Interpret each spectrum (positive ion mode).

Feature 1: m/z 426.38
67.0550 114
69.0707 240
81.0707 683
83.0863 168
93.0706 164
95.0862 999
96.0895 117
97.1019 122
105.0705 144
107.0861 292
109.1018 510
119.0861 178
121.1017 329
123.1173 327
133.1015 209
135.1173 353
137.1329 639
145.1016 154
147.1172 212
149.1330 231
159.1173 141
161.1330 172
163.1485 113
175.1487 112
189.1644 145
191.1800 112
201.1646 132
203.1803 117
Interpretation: Fragments with one fitting formula: 163.1485 C12H19+, 161.1330 C12H17+, 149.1330 C11H17+, 137.1329 C10H17+, 123.1173 C9H15+, 119.0861 C9H11+, 109.1018 C8H13+, 107.0861 C8H11+, 105.0705 C8H9+, 97.1019 C7H13+, 95.0862 C7H11+, 93.0706 C7H9+, 83.0863 C6H11+, 81.0707 C6H9+, 69.0707 C5H9+, 67.0550 C5H7+. tR 7.0 min.

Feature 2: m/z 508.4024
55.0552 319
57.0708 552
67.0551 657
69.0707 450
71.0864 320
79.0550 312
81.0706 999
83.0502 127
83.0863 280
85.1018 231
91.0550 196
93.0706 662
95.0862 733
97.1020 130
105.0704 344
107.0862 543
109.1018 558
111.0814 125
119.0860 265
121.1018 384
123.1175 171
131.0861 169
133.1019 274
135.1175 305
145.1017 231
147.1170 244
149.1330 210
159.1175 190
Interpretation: Fragments with one fitting formula: 149.1330 C11H17+, 131.0861 C10H11+, 123.1175 C9H15+, 119.0860 C9H11+, 111.0814 C7H11O+, 109.1018 C8H13+, 107.0862 C8H11+, 105.0704 C8H9+, 97.1020 C7H13+, 95.0862 C7H11+, 93.0706 C7H9+, 91.0550 C7H7+, 85.1018 C6H13+, 83.0863 C6H11+, 83.0502 C5H7O+, 81.0706 C6H9+, 79.0550 C6H7+, 71.0864 C5H11+, 69.0707 C5H9+, 67.0551 C5H7+, 57.0708 C4H9+, 55.0552 C4H7+. tR 7.0 min.

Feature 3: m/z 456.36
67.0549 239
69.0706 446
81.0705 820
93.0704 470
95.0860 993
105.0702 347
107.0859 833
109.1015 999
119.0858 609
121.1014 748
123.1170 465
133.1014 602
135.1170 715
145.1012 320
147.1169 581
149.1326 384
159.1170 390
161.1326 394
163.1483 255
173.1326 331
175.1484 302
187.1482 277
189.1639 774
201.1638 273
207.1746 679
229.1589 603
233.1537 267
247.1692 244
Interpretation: Fragments with one fitting formula: 173.1326 C13H17+, 163.1483 C12H19+, 161.1326 C12H17+, 149.1326 C11H17+, 123.1170 C9H15+, 119.0858 C9H11+, 109.1015 C8H13+, 107.0859 C8H11+, 105.0702 C8H9+, 95.0860 C7H11+, 93.0704 C7H9+, 81.0705 C6H9+, 69.0706 C5H9+, 67.0549 C5H7+. tR 7.0 min.

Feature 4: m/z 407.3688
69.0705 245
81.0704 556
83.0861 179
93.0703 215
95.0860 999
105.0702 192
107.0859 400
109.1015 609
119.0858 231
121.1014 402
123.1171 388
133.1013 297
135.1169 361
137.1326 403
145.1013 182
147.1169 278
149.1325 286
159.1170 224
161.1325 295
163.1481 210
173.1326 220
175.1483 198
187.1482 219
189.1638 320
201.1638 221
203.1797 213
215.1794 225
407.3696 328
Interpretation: Fragments with one fitting formula: 173.1326 C13H17+, 163.1481 C12H19+, 161.1325 C12H17+, 149.1325 C11H17+, 137.1326 C10H17+, 123.1171 C9H15+, 119.0858 C9H11+, 109.1015 C8H13+, 107.0859 C8H11+, 105.0702 C8H9+, 95.0860 C7H11+, 93.0703 C7H9+, 83.0861 C6H11+, 81.0704 C6H9+, 69.0705 C5H9+. tR 7.0 min.

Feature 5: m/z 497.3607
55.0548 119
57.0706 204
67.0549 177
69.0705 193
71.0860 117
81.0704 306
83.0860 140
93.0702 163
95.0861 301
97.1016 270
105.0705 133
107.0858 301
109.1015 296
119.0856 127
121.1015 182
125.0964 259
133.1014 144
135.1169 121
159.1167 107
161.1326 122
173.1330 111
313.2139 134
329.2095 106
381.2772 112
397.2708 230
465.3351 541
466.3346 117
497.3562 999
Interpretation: Fragments with one fitting formula: 173.1330 C13H17+, 161.1326 C12H17+, 119.0856 C9H11+, 109.1015 C8H13+, 107.0858 C8H11+, 105.0705 C8H9+, 97.1016 C7H13+, 95.0861 C7H11+, 93.0702 C7H9+, 83.0860 C6H11+, 81.0704 C6H9+, 71.0860 C5H11+, 69.0705 C5H9+, 67.0549 C5H7+, 57.0706 C4H9+, 55.0548 C4H7+. tR 7.0 min.

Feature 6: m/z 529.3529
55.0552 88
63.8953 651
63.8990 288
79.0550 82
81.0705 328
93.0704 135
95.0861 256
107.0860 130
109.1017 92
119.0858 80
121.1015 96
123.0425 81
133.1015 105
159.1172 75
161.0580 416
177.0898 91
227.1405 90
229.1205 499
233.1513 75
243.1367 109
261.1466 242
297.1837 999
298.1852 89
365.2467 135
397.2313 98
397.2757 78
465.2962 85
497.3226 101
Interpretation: Fragments with one fitting formula: 119.0858 C9H11+, 109.1017 C8H13+, 107.0860 C8H11+, 95.0861 C7H11+, 93.0704 C7H9+, 81.0705 C6H9+, 79.0550 C6H7+, 55.0552 C4H7+. tR 7.0 min.

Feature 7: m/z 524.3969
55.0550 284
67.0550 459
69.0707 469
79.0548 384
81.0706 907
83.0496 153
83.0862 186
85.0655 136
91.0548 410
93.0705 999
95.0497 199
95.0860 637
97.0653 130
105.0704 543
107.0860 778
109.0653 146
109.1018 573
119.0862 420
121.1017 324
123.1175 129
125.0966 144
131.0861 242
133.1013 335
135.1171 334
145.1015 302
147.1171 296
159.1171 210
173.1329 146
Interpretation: Fragments with one fitting formula: 173.1329 C13H17+, 131.0861 C10H11+, 123.1175 C9H15+, 119.0862 C9H11+, 109.1018 C8H13+, 107.0860 C8H11+, 105.0704 C8H9+, 95.0860 C7H11+, 93.0705 C7H9+, 91.0548 C7H7+, 85.0655 C5H9O+, 83.0862 C6H11+, 81.0706 C6H9+, 79.0548 C6H7+, 69.0707 C5H9+, 67.0550 C5H7+, 55.0550 C4H7+. tR 7.0 min.

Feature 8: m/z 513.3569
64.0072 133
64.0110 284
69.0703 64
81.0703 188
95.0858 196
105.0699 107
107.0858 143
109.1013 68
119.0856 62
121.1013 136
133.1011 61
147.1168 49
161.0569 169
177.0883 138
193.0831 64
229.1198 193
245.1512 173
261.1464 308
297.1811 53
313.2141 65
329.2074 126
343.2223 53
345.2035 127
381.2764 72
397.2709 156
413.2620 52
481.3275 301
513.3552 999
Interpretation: Fragments with one fitting formula: 119.0856 C9H11+, 109.1013 C8H13+, 107.0858 C8H11+, 105.0699 C8H9+, 95.0858 C7H11+, 81.0703 C6H9+, 69.0703 C5H9+. tR 7.0 min.

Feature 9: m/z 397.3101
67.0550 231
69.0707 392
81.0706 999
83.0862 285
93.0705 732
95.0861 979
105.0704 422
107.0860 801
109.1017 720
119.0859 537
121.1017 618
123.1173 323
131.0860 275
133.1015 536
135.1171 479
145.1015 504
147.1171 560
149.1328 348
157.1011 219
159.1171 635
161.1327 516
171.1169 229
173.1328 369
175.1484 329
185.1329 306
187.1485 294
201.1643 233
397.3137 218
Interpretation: Fragments with one fitting formula: 173.1328 C13H17+, 171.1169 C13H15+, 161.1327 C12H17+, 157.1011 C12H13+, 149.1328 C11H17+, 131.0860 C10H11+, 123.1173 C9H15+, 119.0859 C9H11+, 109.1017 C8H13+, 107.0860 C8H11+, 105.0704 C8H9+, 95.0861 C7H11+, 93.0705 C7H9+, 83.0862 C6H11+, 81.0706 C6H9+, 69.0707 C5H9+, 67.0550 C5H7+. tR 7.0 min.

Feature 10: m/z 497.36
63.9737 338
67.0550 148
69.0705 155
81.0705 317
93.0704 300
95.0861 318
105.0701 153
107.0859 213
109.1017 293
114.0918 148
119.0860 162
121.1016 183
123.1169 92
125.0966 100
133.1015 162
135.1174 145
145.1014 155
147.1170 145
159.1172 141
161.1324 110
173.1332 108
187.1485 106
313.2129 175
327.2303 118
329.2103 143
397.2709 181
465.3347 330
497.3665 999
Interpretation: Fragments with one fitting formula: 173.1332 C13H17+, 161.1324 C12H17+, 123.1169 C9H15+, 119.0860 C9H11+, 109.1017 C8H13+, 107.0859 C8H11+, 105.0701 C8H9+, 95.0861 C7H11+, 93.0704 C7H9+, 81.0705 C6H9+, 69.0705 C5H9+, 67.0550 C5H7+. tR 7.1 min.

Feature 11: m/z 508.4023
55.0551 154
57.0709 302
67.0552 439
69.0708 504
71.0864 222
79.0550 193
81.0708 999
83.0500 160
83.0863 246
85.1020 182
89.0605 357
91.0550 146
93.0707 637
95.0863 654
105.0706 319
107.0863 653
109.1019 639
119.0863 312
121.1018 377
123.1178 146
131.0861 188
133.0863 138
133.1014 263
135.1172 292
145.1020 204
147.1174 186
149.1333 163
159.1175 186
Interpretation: Fragments with one fitting formula: 149.1333 C11H17+, 131.0861 C10H11+, 123.1178 C9H15+, 119.0863 C9H11+, 109.1019 C8H13+, 107.0863 C8H11+, 105.0706 C8H9+, 95.0863 C7H11+, 93.0707 C7H9+, 91.0550 C7H7+, 89.0605 C4H9O2+, 85.1020 C6H13+, 83.0863 C6H11+, 83.0500 C5H7O+, 81.0708 C6H9+, 79.0550 C6H7+, 71.0864 C5H11+, 69.0708 C5H9+, 67.0552 C5H7+, 57.0709 C4H9+, 55.0551 C4H7+. tR 7.1 min.

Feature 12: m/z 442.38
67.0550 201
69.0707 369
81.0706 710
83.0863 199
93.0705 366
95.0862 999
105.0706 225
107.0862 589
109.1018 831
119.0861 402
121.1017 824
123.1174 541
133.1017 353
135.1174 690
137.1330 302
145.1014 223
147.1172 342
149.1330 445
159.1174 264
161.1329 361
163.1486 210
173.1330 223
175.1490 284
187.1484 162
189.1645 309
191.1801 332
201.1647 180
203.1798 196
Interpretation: Fragments with one fitting formula: 173.1330 C13H17+, 163.1486 C12H19+, 161.1329 C12H17+, 149.1330 C11H17+, 137.1330 C10H17+, 123.1174 C9H15+, 119.0861 C9H11+, 109.1018 C8H13+, 107.0862 C8H11+, 105.0706 C8H9+, 95.0862 C7H11+, 93.0705 C7H9+, 83.0863 C6H11+, 81.0706 C6H9+, 69.0707 C5H9+, 67.0550 C5H7+. tR 7.1 min.

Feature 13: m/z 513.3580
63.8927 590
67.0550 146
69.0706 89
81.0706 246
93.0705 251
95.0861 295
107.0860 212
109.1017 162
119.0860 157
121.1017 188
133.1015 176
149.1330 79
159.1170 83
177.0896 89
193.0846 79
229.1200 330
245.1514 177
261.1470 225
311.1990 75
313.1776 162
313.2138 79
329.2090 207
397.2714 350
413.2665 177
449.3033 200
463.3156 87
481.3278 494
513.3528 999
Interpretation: Fragments with one fitting formula: 149.1330 C11H17+, 119.0860 C9H11+, 109.1017 C8H13+, 107.0860 C8H11+, 95.0861 C7H11+, 93.0705 C7H9+, 81.0706 C6H9+, 69.0706 C5H9+, 67.0550 C5H7+. tR 7.1 min.

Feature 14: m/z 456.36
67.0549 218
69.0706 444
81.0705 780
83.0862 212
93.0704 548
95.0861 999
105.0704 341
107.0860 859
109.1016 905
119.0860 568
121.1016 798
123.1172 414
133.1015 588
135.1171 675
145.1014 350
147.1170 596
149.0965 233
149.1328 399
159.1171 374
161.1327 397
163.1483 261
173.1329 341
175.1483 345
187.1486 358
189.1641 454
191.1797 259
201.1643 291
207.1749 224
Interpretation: Fragments with one fitting formula: 173.1329 C13H17+, 163.1483 C12H19+, 161.1327 C12H17+, 149.1328 C11H17+, 123.1172 C9H15+, 119.0860 C9H11+, 109.1016 C8H13+, 107.0860 C8H11+, 105.0704 C8H9+, 95.0861 C7H11+, 93.0704 C7H9+, 83.0862 C6H11+, 81.0705 C6H9+, 69.0706 C5H9+, 67.0549 C5H7+. tR 7.1 min.

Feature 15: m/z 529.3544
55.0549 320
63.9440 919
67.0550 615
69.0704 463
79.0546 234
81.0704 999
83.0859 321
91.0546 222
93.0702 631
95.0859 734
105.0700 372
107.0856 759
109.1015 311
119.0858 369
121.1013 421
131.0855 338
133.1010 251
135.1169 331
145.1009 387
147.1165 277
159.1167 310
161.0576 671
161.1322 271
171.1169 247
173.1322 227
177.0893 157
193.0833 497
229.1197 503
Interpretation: Fragments with one fitting formula: 171.1169 C13H15+, 161.1322 C12H17+, 131.0855 C10H11+, 119.0858 C9H11+, 109.1015 C8H13+, 107.0856 C8H11+, 105.0700 C8H9+, 95.0859 C7H11+, 93.0702 C7H9+, 91.0546 C7H7+, 83.0859 C6H11+, 81.0704 C6H9+, 79.0546 C6H7+, 69.0704 C5H9+, 67.0550 C5H7+, 55.0549 C4H7+. tR 7.1 min.

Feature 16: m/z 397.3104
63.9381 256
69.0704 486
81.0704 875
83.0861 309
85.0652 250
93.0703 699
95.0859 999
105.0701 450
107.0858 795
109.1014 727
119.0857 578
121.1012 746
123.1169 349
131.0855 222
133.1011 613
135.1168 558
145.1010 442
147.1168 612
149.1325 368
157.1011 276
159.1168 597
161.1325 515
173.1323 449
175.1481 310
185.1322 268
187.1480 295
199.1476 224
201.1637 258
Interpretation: Fragments with one fitting formula: 173.1323 C13H17+, 161.1325 C12H17+, 157.1011 C12H13+, 149.1325 C11H17+, 131.0855 C10H11+, 123.1169 C9H15+, 119.0857 C9H11+, 109.1014 C8H13+, 107.0858 C8H11+, 105.0701 C8H9+, 95.0859 C7H11+, 93.0703 C7H9+, 83.0861 C6H11+, 81.0704 C6H9+, 69.0704 C5H9+. tR 7.1 min.

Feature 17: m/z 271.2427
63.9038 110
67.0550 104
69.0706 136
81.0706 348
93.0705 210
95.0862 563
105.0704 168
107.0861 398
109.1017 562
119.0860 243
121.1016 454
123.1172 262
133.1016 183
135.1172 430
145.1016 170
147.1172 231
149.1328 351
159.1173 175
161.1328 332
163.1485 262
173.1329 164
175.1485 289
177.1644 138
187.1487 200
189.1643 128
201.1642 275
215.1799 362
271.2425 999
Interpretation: Fragments with one fitting formula: 173.1329 C13H17+, 163.1485 C12H19+, 161.1328 C12H17+, 149.1328 C11H17+, 123.1172 C9H15+, 119.0860 C9H11+, 109.1017 C8H13+, 107.0861 C8H11+, 105.0704 C8H9+, 95.0862 C7H11+, 93.0705 C7H9+, 81.0706 C6H9+, 69.0706 C5H9+, 67.0550 C5H7+. tR 7.1 min.

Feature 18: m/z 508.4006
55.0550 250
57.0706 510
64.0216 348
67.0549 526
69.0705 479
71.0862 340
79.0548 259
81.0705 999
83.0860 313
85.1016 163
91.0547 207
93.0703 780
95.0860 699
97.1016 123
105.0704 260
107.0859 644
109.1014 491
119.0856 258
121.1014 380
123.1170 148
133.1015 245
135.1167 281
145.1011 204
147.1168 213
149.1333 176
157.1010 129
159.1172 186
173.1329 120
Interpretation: Fragments with one fitting formula: 173.1329 C13H17+, 157.1010 C12H13+, 149.1333 C11H17+, 123.1170 C9H15+, 119.0856 C9H11+, 109.1014 C8H13+, 107.0859 C8H11+, 105.0704 C8H9+, 97.1016 C7H13+, 95.0860 C7H11+, 93.0703 C7H9+, 91.0547 C7H7+, 85.1016 C6H13+, 83.0860 C6H11+, 81.0705 C6H9+, 79.0548 C6H7+, 71.0862 C5H11+, 69.0705 C5H9+, 67.0549 C5H7+, 57.0706 C4H9+, 55.0550 C4H7+. tR 7.1 min.

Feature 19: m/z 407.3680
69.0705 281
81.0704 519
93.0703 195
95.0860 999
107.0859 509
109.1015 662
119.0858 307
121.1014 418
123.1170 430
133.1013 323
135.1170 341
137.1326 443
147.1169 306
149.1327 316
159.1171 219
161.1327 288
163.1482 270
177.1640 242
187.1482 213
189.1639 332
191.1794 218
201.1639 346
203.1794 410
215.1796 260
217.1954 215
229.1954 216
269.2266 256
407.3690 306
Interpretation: Fragments with one fitting formula: 163.1482 C12H19+, 161.1327 C12H17+, 149.1327 C11H17+, 137.1326 C10H17+, 123.1170 C9H15+, 119.0858 C9H11+, 109.1015 C8H13+, 107.0859 C8H11+, 95.0860 C7H11+, 93.0703 C7H9+, 81.0704 C6H9+, 69.0705 C5H9+. tR 7.1 min.

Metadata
Sample origin: Euphorbiaceae
Mass spectrometer: Q-Exactive Plus
Preparation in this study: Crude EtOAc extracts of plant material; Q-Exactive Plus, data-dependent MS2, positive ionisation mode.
Method: Q-Exactive Plus, ddMS2, positive mode
Material: plant crude extract
Extract: ethyl acetate
Setting: New Caledonia
Data set: New Caledonian Euphorbiaceae part1
Keywords: euphorbiaceae, new-caledonia
